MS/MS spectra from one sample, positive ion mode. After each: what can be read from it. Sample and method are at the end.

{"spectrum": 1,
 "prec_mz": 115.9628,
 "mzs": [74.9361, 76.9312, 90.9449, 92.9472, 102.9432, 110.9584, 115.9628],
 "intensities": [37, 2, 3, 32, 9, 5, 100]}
Reads as inorganic or metal-containing ion. (p = 0.80). RT = 11.1 min

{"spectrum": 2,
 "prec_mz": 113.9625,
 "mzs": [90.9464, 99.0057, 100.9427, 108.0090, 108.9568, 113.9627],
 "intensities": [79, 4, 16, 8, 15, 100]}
Reads as inorganic or metal-containing ion. (p = 0.80). RT = 11.1 min

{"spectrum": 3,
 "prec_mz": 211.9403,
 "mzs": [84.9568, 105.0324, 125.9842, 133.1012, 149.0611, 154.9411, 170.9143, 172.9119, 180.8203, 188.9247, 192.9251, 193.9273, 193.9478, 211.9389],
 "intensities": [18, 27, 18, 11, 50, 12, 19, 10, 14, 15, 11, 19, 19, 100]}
Reads as inorganic or metal-containing ion. (p = 0.65). RT = 11.1 min

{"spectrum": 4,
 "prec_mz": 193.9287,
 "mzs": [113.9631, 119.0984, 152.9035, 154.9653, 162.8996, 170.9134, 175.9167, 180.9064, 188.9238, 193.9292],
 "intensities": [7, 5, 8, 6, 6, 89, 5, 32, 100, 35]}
Reads as inorganic or metal-containing ion. (p = 0.80). RT = 11.2 min

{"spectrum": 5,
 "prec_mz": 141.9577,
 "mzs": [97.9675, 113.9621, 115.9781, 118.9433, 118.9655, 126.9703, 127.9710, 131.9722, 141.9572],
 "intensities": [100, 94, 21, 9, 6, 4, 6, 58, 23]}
Reads as inorganic or metal-containing ion. (p = 0.80). RT = 11.2 min

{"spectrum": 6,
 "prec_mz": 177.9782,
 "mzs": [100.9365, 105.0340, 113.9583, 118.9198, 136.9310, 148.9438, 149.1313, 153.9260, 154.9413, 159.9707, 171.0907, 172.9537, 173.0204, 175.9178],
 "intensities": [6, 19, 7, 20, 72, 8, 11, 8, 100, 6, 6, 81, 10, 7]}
Reads as inorganic or metal-containing ion. (p = 0.80). RT = 11.2 min

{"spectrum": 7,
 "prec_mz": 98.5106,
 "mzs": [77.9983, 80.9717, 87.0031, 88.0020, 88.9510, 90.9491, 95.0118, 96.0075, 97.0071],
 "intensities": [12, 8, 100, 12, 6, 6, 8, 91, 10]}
Unknown. RT = 11.2 min

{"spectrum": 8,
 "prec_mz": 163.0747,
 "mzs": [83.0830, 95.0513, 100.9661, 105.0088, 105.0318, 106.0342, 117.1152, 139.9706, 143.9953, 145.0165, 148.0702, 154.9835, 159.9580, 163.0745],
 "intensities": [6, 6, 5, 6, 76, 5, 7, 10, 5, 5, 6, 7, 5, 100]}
Ion formula C10H11O2+; adduct and structure open. A better scan would help confirm this. RT = 11.3 min

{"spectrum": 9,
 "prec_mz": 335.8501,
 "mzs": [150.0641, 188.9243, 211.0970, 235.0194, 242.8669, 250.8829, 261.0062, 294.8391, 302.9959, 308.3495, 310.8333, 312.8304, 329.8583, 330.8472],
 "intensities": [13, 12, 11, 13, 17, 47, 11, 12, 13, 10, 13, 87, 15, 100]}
Reads as inorganic or metal-containing ion. (p = 0.65). RT = 11.3 min

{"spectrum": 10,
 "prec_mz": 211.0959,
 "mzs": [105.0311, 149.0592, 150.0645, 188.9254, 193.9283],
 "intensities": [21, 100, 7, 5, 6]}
[M+H]+ of C11H14O4, probably 2-(2-Hydroxyethoxy)ethyl benzoate, O=C(OCCOCCO)c1ccccc1. Class: Benzene and substituted derivatives. A better scan would help confirm this. (p = 0.72). RT = 11.3 min.
Chance of each structure for C11H14O4 [M+H]+: 2-(2-Hydroxyethoxy)ethyl benzoate, O=C(OCCOCCO)c1ccccc1: 0.72; none of these: 0.28

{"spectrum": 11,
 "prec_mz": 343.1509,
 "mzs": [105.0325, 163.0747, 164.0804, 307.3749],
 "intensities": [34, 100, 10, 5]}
No annotation. RT = 11.3 min

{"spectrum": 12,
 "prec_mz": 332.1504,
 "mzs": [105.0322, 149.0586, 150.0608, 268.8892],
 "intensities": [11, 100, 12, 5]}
[M+NH4]+ of C18H18O5, probably Diethylene glycol dibenzoate, O=C(OCCOCCOC(=O)c1ccccc1)c1ccccc1. Class: Benzene and substituted derivatives. A better scan would help confirm this. (p = 0.85). RT = 11.4 min.
Chance of each structure for C18H18O5 [M+NH4]+: Diethylene glycol dibenzoate, O=C(OCCOCCOC(=O)c1ccccc1)c1ccccc1: 0.85; none of these: 0.15

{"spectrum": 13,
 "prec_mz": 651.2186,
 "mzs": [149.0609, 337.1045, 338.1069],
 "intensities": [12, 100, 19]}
Ion formula C36H36NaO10+; adduct and structure open. A better scan would help confirm this. (p = 0.96). RT = 11.4 min

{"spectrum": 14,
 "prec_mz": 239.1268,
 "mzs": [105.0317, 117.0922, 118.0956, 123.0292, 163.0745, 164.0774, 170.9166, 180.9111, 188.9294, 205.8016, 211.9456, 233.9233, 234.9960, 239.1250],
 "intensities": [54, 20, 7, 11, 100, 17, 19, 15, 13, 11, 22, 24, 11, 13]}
Ion formula C13H19O4+; adduct and structure open. A better scan would help confirm this. Much of the strong signal is not assigned to this ion. RT = 11.5 min

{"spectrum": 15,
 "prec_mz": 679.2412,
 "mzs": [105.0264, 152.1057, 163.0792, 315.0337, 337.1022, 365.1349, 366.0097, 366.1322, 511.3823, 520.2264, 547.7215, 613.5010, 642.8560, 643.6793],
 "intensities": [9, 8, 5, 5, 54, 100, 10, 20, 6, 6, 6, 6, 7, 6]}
Ion formula probably C35H35N8O5S+. A better scan would help confirm this. (p = 0.73). RT = 11.5 min.
Chance of each structure for C35H34N8O5S [M+H]+: [C-]#[N+]C(=Cc1cc2c(s1)-c1ccc(N(C)CCOC(=O)NCc3ccc(COc4nc(N)nc5nc[nH]c45)cc3)cc1C2(C)C)C(=O)OC: 0.13; COC(=O)C(C#N)=Cc1cc2c(s1)-c1ccc(N(C)CCOC(=O)NCc3ccc(COc4nc(N)nc5nc[nH]c45)cc3)cc1C2(C)C: 0.08; none of these: 0.79

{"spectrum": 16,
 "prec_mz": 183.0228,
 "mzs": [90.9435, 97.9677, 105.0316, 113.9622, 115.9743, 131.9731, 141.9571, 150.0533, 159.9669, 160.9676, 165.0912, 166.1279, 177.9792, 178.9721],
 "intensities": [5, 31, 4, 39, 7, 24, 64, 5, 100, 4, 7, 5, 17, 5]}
Reads as inorganic or metal-containing ion. (p = 0.80). RT = 11.5 min

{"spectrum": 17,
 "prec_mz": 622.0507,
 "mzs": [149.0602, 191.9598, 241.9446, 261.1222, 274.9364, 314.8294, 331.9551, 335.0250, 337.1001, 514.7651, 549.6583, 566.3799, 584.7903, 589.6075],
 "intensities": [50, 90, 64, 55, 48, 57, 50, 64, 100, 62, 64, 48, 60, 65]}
Reads as inorganic or metal-containing ion. (p = 0.65). RT = 11.6 min

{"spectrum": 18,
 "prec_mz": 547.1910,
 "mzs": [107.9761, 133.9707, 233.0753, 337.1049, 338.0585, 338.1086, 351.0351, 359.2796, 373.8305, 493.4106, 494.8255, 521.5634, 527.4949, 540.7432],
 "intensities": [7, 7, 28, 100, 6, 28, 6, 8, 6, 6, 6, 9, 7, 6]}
Ion formula probably C30H31N2O6S+. A better scan would help confirm this. (p = 0.76). RT = 11.6 min

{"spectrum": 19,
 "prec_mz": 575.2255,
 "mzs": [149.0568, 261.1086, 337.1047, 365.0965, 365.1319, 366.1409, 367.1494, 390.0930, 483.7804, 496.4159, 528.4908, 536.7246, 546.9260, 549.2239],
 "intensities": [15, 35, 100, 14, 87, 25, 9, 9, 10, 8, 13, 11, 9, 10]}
Main product ions: 367.1494 C20H24NaO5+, 261.1086 C13H18NaO4+, 149.0568 C7H10NaO2+. Ion formula probably C31H36NaO9+. RT = 11.6 min

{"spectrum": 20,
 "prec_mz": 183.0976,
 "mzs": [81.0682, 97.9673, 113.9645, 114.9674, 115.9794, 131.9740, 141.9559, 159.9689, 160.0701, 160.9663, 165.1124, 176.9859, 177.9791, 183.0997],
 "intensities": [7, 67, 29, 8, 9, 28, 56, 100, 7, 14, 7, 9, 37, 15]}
Reads as inorganic or metal-containing ion. (p = 0.80). RT = 11.7 min

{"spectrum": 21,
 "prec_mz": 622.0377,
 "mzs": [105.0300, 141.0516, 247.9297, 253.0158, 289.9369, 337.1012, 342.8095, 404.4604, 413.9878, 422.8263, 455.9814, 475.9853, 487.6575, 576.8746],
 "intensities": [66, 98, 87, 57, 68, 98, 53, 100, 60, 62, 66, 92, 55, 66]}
Reads as inorganic or metal-containing ion. (p = 0.65). RT = 11.7 min

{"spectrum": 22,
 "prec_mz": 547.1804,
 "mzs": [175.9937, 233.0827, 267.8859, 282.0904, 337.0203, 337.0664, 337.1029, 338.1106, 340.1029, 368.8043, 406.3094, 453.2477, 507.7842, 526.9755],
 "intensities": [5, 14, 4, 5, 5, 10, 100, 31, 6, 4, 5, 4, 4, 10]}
Ion formula probably C27H31O12+. A better scan would help confirm this. Much of the strong signal is not assigned to this ion. RT = 11.7 min

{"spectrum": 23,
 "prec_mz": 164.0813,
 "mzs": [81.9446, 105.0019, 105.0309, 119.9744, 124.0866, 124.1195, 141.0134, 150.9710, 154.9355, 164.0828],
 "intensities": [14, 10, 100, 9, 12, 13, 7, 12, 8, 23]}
Ion formula C8H10N3O+; adduct and structure open. A better scan would help confirm this. RT = 11.7 min

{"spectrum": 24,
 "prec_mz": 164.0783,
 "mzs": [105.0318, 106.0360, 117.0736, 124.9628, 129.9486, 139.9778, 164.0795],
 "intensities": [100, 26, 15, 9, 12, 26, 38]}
Ion formula probably C10H11O2+. The selected precursor is its M+1 isotope peak. RT = 11.8 min

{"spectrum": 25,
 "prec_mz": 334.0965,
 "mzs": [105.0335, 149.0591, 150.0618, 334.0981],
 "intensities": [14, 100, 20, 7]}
No annotation. RT = 11.9 min

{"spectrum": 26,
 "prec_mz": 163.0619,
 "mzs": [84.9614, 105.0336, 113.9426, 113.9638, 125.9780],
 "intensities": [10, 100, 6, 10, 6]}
Ion formula probably C7H7N4O+. RT = 11.9 min

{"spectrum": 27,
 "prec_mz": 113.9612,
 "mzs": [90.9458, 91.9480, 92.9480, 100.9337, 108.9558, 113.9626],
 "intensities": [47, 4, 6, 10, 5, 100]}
Reads as inorganic or metal-containing ion. (p = 0.80). RT = 12.0 min

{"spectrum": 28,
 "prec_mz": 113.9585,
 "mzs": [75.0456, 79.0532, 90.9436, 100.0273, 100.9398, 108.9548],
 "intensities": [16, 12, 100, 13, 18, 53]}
Reads as inorganic or metal-containing ion. (p = 0.80). RT = 12.1 min

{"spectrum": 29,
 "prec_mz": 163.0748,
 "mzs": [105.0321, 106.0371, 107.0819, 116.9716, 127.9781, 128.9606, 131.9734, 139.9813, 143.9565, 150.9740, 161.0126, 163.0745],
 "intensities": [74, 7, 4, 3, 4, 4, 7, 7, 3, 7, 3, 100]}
Ion formula C10H11O2+; adduct and structure open. A better scan would help confirm this. RT = 12.1 min

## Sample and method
Species: Homo sapiens
Acquired on: maXis
Material: feces
Project: Danone fermentation study
Tags: fecal, fermentation, fermented foods
